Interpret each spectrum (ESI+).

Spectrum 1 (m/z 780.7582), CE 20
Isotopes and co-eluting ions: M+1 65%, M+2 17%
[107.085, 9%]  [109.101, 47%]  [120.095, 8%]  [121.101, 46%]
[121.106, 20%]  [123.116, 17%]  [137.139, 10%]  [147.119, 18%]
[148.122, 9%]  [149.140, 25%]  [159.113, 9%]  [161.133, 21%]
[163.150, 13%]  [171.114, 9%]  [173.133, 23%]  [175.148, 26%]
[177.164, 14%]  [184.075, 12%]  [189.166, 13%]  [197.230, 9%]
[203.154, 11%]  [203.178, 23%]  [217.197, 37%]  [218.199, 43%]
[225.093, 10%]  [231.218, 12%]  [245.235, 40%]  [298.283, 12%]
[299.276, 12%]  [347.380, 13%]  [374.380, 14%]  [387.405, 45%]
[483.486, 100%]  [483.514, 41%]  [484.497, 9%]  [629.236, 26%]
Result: Fragments with one fitting formula: 173.133 C13H17+, 161.133 C12H17+, 149.140 C5H17N4O+, 109.101 C8H13+. RT = 9.6 min

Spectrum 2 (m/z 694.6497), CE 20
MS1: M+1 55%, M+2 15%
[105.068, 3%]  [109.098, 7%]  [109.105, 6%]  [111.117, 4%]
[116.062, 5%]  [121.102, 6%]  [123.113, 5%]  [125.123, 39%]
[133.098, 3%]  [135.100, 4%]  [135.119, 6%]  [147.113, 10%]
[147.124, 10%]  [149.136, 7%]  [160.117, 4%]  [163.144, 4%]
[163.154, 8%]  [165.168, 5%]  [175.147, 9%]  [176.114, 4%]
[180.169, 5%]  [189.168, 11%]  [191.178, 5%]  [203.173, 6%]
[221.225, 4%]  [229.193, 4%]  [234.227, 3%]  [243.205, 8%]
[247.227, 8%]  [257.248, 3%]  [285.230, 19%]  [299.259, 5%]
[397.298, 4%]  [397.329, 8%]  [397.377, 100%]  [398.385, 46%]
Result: Composition C47H84NO2+; not identified further. Some main peaks are unassigned, so the spectrum may be mixed. RT = 9.6 min

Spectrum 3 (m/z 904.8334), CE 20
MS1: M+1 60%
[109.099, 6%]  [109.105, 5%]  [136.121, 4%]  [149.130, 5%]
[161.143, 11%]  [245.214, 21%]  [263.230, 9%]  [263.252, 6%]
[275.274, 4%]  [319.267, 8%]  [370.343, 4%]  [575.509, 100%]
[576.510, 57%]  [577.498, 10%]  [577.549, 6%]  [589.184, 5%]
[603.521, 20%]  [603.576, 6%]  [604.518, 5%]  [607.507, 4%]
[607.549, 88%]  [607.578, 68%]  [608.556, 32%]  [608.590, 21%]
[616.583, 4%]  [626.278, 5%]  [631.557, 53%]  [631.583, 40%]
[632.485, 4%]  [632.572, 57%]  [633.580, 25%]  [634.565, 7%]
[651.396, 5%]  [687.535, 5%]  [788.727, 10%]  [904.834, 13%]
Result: Best ion formula, uncertain: C57H110NO6+. Class: Glycerolipids. RT = 9.6 min.
Fragment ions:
  275.274 = C20H35+
  608.556 = C38H74NO4+
  616.583 = C37H78NO5+
  631.583 = C38H79O6+
  633.580 = C41H77O4+
  788.727 = C54H94NO2+
  904.834 = C57H110NO6+ precursor

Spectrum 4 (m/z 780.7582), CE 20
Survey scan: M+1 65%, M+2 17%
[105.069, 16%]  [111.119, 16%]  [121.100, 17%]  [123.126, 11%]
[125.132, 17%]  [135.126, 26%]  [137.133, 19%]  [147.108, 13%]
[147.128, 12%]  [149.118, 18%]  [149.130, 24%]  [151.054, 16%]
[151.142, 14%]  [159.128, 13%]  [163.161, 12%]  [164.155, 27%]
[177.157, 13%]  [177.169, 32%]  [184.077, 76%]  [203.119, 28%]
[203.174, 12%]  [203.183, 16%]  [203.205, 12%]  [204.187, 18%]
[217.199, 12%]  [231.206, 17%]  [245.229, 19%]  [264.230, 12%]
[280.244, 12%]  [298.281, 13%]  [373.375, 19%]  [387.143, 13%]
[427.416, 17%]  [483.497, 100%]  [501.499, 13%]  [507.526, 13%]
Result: Fragments with one fitting formula: 137.133 C10H17+, 125.132 C9H17+. RT = 9.6 min

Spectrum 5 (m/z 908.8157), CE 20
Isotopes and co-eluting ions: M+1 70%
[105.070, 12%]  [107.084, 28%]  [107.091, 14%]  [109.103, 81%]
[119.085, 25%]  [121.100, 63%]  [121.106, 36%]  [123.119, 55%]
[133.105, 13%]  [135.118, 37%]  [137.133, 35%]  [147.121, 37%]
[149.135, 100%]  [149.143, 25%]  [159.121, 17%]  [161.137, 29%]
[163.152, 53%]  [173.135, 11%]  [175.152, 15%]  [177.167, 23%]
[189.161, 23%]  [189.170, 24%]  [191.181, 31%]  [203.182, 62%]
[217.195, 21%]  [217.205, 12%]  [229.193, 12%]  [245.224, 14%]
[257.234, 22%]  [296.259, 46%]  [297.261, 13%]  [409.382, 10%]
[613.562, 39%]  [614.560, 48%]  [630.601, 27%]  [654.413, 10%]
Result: Best ion formula, uncertain: C63H106NO2+. This scan alone may not settle the call. Some main peaks are unassigned, so the spectrum may be mixed. RT = 9.6 min

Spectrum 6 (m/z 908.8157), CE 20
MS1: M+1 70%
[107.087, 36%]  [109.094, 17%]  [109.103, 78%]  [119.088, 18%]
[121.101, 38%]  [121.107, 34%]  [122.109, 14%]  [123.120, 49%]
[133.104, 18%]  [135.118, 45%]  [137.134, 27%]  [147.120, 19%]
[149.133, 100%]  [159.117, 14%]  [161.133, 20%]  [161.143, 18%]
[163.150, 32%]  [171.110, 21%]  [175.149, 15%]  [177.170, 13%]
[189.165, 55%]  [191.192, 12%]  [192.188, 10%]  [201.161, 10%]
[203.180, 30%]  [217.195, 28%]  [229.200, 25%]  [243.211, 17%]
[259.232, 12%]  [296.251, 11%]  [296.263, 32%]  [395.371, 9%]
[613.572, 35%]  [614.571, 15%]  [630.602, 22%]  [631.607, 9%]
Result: Best ion formula, uncertain: C63H106NO2+. This scan alone may not settle the call. RT = 9.6 min

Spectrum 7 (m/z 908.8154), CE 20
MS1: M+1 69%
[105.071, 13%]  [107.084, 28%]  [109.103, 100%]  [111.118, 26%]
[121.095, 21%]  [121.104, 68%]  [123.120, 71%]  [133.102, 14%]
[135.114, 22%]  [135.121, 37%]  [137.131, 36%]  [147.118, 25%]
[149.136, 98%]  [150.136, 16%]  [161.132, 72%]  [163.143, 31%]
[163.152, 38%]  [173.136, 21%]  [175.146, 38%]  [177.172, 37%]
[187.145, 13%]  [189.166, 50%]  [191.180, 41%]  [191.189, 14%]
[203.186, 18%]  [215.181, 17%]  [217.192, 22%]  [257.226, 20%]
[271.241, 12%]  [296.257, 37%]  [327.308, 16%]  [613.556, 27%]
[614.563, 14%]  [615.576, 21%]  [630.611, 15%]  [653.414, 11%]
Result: Best ion formula, uncertain: C63H106NO2+. This scan alone may not settle the call. Some main peaks are unassigned, so the spectrum may be mixed. RT = 9.7 min

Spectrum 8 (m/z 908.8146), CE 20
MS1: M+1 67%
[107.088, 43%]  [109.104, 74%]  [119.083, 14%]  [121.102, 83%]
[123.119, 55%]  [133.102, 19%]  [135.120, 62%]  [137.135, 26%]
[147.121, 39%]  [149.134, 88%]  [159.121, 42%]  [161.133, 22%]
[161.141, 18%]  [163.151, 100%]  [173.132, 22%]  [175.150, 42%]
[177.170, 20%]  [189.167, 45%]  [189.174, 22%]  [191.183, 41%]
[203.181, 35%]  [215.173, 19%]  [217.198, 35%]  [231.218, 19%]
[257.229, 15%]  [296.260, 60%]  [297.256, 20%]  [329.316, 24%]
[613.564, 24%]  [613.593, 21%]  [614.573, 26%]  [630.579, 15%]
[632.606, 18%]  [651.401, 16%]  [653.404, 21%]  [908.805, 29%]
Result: Best ion formula, uncertain: C63H106NO2+. This scan alone may not settle the call. Some main peaks are unassigned, so the spectrum may be mixed. RT = 9.7 min

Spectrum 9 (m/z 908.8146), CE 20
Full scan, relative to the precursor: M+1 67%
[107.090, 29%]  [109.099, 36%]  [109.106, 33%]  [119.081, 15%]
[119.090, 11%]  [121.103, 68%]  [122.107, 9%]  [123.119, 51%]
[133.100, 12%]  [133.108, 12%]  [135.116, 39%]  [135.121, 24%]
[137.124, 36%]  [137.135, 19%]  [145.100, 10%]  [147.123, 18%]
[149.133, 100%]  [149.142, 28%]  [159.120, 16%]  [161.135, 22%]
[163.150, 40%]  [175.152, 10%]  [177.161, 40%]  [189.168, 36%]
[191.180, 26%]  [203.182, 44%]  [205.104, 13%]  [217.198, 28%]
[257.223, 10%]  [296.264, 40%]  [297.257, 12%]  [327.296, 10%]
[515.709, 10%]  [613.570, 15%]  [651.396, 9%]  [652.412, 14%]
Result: Best ion formula, uncertain: C63H106NO2+. This scan alone may not settle the call. Some main peaks are unassigned, so the spectrum may be mixed. RT = 9.7 min

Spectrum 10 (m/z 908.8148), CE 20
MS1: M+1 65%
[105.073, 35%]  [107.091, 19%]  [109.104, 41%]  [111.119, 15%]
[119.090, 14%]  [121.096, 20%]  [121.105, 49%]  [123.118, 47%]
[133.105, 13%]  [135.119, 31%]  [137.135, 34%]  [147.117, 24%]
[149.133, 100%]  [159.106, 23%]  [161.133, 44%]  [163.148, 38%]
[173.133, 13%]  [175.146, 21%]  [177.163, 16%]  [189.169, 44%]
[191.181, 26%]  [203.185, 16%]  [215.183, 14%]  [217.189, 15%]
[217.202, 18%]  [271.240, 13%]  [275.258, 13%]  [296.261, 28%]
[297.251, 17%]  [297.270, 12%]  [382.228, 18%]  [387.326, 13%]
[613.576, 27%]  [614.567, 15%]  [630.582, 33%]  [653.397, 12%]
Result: Best ion formula, uncertain: C63H106NO2+. This scan alone may not settle the call. Some main peaks are unassigned, so the spectrum may be mixed. RT = 9.7 min

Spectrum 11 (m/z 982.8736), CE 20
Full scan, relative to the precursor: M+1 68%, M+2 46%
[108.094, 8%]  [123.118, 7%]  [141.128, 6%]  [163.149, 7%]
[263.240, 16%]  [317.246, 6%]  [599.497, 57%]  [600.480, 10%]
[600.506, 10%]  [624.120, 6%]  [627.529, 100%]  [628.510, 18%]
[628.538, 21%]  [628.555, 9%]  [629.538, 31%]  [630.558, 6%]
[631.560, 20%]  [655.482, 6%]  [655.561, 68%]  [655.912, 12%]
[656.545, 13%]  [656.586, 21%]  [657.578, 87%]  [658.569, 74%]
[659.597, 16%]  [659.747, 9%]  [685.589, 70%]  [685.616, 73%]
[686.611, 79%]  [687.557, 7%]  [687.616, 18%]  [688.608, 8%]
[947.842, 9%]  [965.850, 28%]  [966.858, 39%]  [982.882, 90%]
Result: Composition C63H116NO6+; not identified further. RT = 9.7 min.
Fragment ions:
  141.128 = C9H17O+
  317.246 = C21H33O2+
  628.555 = C37H74NO6+
  655.561 = C43H75O4+
  656.586 = C39H78NO6+
  657.578 = C43H77O4+
  659.597 = C43H79O4+
  659.747 = C47H95+
  685.616 = C45H81O4+
  686.611 = C44H80NO4+
  687.557 = C43H75O6+
  947.842 = C63H111O5+ (H2O + NH3 lost)
  965.850 = C63H113O6+ (NH3 lost)
  982.882 = C63H116NO6+ precursor

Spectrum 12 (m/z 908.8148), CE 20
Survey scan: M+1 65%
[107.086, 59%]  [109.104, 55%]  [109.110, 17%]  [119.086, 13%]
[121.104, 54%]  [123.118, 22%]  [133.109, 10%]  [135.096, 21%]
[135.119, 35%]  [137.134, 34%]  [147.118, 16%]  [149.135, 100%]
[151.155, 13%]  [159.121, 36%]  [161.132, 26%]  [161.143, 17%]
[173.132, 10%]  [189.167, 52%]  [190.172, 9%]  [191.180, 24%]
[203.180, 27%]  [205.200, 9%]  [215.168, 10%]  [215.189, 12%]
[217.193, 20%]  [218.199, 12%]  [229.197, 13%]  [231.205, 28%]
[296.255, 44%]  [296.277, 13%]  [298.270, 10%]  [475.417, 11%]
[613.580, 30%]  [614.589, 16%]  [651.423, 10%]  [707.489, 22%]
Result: Best ion formula, uncertain: C63H106NO2+. This scan alone may not settle the call. Some main peaks are unassigned, so the spectrum may be mixed. RT = 9.7 min

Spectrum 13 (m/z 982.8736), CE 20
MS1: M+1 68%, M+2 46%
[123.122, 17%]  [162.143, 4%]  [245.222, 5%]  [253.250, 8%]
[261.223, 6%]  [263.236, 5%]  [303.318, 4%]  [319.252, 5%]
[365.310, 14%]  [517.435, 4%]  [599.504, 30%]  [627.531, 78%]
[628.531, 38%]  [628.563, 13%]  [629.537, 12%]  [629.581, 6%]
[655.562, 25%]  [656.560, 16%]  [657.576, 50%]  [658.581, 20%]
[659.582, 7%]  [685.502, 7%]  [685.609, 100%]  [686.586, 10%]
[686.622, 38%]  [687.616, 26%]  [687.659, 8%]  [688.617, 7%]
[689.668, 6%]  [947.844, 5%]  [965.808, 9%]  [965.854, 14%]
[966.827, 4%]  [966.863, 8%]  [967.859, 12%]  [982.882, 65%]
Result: Composition C63H116NO6+; not identified further. Class: Glycerolipids. This scan alone may not settle the call. RT = 9.7 min.
Fragment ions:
  261.223 = C18H29O+
  263.236 = C18H31O+
  599.504 = C39H67O4+
  627.531 = C41H71O4+
  628.531 = C40H70NO4+
  628.563 = C41H74NO3+
  655.562 = C43H75O4+
  656.560 = C42H74NO4+
  657.576 = C43H77O4+
  685.609 = C45H81O4+
  687.659 = C46H87O3+
  947.844 = C63H111O5+ (H2O + NH3 lost)
  965.854 = C63H113O6+ (NH3 lost)
  982.882 = C63H116NO6+ precursor

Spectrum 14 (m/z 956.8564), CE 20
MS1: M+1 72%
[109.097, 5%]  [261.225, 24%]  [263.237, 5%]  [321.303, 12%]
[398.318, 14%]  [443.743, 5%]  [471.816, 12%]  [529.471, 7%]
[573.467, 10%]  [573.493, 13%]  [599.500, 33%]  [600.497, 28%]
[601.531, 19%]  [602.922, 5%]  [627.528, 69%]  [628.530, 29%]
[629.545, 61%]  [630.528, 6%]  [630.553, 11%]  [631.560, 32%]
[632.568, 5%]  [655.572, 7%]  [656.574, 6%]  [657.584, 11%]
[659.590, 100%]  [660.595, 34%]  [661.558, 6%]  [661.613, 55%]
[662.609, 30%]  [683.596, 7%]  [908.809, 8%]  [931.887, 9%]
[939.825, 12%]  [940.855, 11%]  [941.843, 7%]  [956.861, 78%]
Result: Composition C61H114NO6+; not identified further. Class: Glycerolipids. This scan alone may not settle the call. RT = 9.7 min.
Fragment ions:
  263.237 = C18H31O+
  599.500 = C39H67O4+
  600.497 = C38H66NO4+
  629.545 = C41H73O4+
  631.560 = C41H75O4+
  657.584 = C43H77O4+
  661.613 = C43H81O4+
  662.609 = C42H80NO4+
  683.596 = C45H79O4+
  908.809 = C59H106NO5+ (C2H8O lost)
  956.861 = C61H114NO6+ precursor

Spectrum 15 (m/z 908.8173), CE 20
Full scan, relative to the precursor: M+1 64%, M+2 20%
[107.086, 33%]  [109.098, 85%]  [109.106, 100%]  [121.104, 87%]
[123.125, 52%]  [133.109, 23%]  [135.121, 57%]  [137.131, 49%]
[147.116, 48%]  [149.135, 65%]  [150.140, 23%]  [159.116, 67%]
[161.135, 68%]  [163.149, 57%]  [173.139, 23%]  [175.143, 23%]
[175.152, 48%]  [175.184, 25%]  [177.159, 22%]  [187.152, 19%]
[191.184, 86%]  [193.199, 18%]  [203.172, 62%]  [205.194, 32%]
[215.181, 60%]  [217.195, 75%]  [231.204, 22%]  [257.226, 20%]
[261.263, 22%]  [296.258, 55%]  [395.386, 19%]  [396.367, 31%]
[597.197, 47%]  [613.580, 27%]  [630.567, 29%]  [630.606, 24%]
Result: Best ion formula, uncertain: C63H106NO2+. This scan alone may not settle the call. Some main peaks are unassigned, so the spectrum may be mixed. RT = 9.7 min

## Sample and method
Listed for the study as a whole: Arabidopsis thaliana, Oryza sativa, Solanum melongena, blank sample
Acquired on: Waters XEVO-G2QTOF
Data set: A lipidome atlas in MS-DIAL 4 (Plants study)
Repository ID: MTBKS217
